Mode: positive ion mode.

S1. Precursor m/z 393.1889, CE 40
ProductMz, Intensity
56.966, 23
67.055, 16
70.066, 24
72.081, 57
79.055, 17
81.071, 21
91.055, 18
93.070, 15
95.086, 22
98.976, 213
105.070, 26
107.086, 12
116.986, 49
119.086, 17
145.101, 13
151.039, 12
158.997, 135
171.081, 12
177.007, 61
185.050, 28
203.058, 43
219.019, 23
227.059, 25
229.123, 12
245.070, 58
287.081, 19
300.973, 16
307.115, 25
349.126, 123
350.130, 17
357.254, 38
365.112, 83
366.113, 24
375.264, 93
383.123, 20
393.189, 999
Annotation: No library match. No confident formula. By mass alone: 145.101 C11H13+, 119.086 C9H11+, 107.086 C8H11+, 105.070 C8H9+, 95.086 C7H11+, 93.070 C7H9+, 91.055 C7H7+, 81.071 C6H9+, 79.055 C6H7+, 72.081 C4H10N+, 70.066 C4H8N+, 67.055 C5H7+. The spectrum may be mixed. Elutes at 5.7 min.

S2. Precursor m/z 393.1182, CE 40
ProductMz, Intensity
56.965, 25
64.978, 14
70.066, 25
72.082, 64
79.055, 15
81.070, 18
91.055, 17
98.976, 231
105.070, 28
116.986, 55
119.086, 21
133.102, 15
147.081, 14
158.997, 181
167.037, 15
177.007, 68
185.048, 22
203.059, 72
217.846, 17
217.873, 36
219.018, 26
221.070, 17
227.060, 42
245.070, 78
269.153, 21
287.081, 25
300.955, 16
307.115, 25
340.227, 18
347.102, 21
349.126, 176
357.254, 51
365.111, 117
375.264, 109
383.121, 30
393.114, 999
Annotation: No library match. No confident formula. By mass alone: 133.102 C10H13+, 119.086 C9H11+, 105.070 C8H9+, 91.055 C7H7+, 81.070 C6H9+, 79.055 C6H7+, 72.082 C4H10N+, 70.066 C4H8N+. The spectrum may be mixed. Elutes at 5.7 min.

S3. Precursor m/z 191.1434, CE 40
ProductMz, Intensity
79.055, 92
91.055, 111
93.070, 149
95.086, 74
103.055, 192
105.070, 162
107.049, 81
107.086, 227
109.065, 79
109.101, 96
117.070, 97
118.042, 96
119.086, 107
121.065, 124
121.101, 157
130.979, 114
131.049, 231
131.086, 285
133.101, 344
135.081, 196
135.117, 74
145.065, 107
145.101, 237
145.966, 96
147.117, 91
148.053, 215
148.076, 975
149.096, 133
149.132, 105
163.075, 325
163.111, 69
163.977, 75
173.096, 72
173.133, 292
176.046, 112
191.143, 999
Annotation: Tentative composition C13H19O+. The spectrum may be mixed. Elutes at 5.7 min.
Peak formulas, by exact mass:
79.055 = C6H7+
91.055 = C7H7+
93.070 = C7H9+ loss of C6H10O
95.086 = C7H11+ loss of C6H8O
103.055 = C8H7+ loss of C5H12O
105.070 = C8H9+ loss of C5H10O
107.049 = C7H7O+ loss of C6H12
107.086 = C8H11+ loss of C5H8O
109.065 = C7H9O+ loss of C6H10
109.101 = C8H13+ loss of C5H6O
117.070 = C9H9+ loss of C4H10O
119.086 = C9H11+ loss of C4H8O
121.065 = C8H9O+ loss of C5H10
121.101 = C9H13+ loss of C4H6O
131.086 = C10H11+ loss of C3H8O
133.101 = C10H13+ loss of C3H6O
135.081 = C9H11O+ loss of C4H8
135.117 = C10H15+ loss of C3H4O
145.101 = C11H13+ loss of C2H6O
147.117 = C11H15+ loss of C2H4O
149.096 = C10H13O+ loss of C3H6
149.132 = C11H17+ loss of C2H2O
163.111 = C11H15O+ loss of C2H4
173.133 = C13H17+ loss of H2O
191.143 = C13H19O+ precursor
Chance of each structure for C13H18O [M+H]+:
Damascenone, CC=CC(=O)C1=C(C)C=CCC1(C)C: 25%
4-[(E)-but-2-enylidene]-3,5,5-trimethylcyclohex-2-en-1-one, CC=CC=C1C(C)=CC(=O)CC1(C)C: 16%
5,5,8a-trimethyl-7,8-dihydro-6H-naphthalen-1-one, CC1(C)CCCC2(C)C(=O)C=CC=C12: 5%
other: 54%

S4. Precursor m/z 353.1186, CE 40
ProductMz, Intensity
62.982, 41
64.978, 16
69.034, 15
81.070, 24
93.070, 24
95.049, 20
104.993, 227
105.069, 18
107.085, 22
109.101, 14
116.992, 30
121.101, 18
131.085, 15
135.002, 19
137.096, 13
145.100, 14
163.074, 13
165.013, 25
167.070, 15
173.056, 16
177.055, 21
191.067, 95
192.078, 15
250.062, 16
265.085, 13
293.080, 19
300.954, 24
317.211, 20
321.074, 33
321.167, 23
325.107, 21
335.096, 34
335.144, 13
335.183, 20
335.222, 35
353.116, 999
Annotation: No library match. No confident formula. Mass differences fit C6H10O5 to 191.067. By mass alone: 173.056 C6H9N2O4+, 131.085 C10H11+, 121.101 C9H13+, 109.101 C8H13+, 107.085 C8H11+, 105.069 C8H9+, 93.070 C7H9+, 81.070 C6H9+, 69.034 C4H5O+. The spectrum may be mixed. Elutes at 5.7 min.

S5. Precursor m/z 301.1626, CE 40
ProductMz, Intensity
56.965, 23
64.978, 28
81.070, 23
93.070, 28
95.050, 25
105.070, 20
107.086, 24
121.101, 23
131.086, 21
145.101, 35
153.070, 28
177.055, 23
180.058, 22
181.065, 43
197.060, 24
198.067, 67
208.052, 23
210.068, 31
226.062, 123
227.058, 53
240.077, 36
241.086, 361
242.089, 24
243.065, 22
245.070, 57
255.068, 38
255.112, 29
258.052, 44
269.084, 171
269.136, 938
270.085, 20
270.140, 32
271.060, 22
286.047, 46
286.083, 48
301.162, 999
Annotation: Tentative composition C13H26NaO6+. Another ion of the same compound would help confirm this. The spectrum may be mixed. Elutes at 5.7 min.
Peak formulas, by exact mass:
269.136 = C12H22NaO5+ loss of CH4O
301.162 = C13H26NaO6+ precursor

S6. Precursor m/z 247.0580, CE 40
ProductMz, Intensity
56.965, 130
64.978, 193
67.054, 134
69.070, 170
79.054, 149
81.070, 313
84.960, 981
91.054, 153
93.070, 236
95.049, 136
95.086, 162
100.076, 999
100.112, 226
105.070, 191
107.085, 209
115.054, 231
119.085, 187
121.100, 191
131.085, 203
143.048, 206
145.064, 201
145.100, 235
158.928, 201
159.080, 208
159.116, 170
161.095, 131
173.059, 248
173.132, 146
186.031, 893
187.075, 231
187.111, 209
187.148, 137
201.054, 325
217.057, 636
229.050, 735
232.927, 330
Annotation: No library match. No confident formula. By mass alone: 119.085 C9H11+, 115.054 C9H7+, 107.085 C8H11+, 105.070 C8H9+, 100.076 C5H10NO+, 95.086 C7H11+, 93.070 C7H9+, 91.054 C7H7+, 81.070 C6H9+, 79.054 C6H7+, 69.070 C5H9+, 67.054 C5H7+. The spectrum may be mixed. Elutes at 5.8 min.

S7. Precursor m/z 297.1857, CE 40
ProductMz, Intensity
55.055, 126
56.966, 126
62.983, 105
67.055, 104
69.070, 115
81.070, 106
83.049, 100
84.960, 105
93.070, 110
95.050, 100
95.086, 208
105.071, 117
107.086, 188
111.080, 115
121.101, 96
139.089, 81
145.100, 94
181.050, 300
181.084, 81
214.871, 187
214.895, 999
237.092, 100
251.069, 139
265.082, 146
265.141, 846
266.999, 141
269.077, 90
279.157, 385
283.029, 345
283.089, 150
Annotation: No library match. No confident formula. By mass alone: 121.101 C9H13+, 107.086 C8H11+, 105.071 C8H9+, 95.086 C7H11+, 95.050 C6H7O+, 93.070 C7H9+, 83.049 C5H7O+, 81.070 C6H9+, 69.070 C5H9+, 67.055 C5H7+, 55.055 C4H7+. The spectrum may be mixed. Elutes at 5.8 min.

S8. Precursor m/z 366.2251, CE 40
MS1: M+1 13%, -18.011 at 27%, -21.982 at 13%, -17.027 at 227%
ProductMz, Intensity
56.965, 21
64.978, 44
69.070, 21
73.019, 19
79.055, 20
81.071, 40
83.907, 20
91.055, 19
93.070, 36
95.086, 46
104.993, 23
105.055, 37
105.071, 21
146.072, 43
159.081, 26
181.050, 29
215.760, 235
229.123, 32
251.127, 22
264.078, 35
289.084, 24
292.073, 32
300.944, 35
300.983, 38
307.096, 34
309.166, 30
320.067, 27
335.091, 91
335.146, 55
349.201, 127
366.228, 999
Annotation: Composition C18H33NNaO5+; not identified further. Another ion of the same compound would help confirm this. Elutes at 5.8 min.

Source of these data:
Sample origin: Triticum aestivum
Mass spectrometer: Thermo Q Exactive HF-X Orbitrap
Sample metadata: extract: 80% methanol; material: grain; method: positive polarity, C18; strain: Zhengmai 7698; cultivar: ZM7698; chromatography: Reversed phase; Thermo Hypersil GOLD C18 (100 x 2.1mm, 1.9um)
Title: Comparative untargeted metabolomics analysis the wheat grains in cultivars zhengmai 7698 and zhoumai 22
